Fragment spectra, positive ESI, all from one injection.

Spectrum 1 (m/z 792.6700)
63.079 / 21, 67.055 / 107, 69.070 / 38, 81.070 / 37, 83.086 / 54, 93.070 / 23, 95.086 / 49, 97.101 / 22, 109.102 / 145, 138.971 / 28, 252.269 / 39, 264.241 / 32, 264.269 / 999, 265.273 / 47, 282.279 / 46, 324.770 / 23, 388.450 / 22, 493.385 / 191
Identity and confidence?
By mass alone: 109.102 C8H13+, 83.086 C6H11+, 67.055 C5H7+. No formula scored well. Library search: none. Observed at 699 s.

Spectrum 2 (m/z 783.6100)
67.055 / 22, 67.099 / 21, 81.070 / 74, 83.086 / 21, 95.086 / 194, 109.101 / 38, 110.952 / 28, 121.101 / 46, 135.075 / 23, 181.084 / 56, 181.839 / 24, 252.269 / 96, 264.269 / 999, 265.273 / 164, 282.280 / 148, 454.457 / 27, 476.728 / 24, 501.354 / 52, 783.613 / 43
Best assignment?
The ion is C47H84NaO7+. This ion alone may not settle the call. Much of the strong signal is not assigned to this ion. Observed at 690 s.

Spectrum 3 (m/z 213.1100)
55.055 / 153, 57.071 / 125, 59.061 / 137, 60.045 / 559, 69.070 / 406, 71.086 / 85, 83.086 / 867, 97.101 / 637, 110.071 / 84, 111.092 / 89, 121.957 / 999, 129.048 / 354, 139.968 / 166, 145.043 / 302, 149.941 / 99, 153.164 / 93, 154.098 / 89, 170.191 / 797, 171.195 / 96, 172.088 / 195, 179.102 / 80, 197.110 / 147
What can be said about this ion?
By mass alone: 154.098 C7H12N3O+, 111.092 C6H11N2+, 110.071 C5H8N3+, 97.101 C7H13+, 83.086 C6H11+, 71.086 C5H11+, 69.070 C5H9+, 60.045 C2H6NO+, 59.061 C2H7N2+, 55.055 C4H7+. No formula scored well. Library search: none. Observed at 708 s.

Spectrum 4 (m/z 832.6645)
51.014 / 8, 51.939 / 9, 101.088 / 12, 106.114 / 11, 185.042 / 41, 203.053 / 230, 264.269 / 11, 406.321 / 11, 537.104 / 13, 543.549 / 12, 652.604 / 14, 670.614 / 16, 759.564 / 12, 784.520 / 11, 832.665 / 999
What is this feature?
Best ion formula, uncertain: C48H91NNaO8+. Likely class: Sphingolipids. Observed at 691 s.
Fragment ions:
  185.042 C6H10NaO5+
  203.053 C6H12NaO6+
  264.269 C18H34N+
  652.604 C42H79NNaO2+
  832.665 precursor

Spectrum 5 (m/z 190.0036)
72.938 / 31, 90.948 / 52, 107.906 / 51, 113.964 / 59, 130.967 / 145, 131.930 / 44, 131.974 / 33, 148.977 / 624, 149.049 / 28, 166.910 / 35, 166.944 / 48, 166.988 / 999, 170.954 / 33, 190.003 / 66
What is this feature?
Reads as inorganic or metal-containing ion. Observed at 735 s.

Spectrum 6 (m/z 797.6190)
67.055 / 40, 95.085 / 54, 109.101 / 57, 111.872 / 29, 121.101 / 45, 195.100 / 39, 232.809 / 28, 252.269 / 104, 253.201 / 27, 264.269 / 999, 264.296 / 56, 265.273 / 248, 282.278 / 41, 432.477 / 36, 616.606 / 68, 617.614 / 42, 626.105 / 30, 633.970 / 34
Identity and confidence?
By mass alone: 109.101 C8H13+, 95.085 C7H11+. No formula scored well. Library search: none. Observed at 693 s.

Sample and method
Sample origin: Mus musculus
Acquired on: Q Exactive
Preparation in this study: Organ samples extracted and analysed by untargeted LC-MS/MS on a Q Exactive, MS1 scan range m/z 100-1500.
Material: brain
Sex: female
Title: ABX 3D Mouse Plates 22-28
